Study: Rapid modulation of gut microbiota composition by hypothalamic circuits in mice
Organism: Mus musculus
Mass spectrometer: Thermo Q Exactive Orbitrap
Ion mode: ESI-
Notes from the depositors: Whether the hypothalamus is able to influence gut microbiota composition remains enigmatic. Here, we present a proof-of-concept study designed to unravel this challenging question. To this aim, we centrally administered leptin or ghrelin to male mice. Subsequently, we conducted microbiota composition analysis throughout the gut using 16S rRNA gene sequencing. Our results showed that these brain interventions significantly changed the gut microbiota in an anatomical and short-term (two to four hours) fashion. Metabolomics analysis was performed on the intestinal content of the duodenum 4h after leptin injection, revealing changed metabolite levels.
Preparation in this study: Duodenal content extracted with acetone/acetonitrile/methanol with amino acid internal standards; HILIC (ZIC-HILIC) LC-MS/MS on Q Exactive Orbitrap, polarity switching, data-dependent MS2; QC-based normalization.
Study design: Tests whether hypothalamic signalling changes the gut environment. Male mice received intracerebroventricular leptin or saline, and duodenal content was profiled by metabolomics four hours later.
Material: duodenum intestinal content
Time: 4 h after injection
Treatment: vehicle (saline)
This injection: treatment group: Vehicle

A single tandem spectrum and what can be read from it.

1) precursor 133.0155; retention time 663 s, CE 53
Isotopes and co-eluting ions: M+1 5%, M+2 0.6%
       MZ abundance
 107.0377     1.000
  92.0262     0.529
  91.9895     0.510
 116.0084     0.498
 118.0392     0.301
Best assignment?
Ion formula probably C5HN4O-. This scan alone may not settle the call. Much of the strong signal is not assigned to this ion.
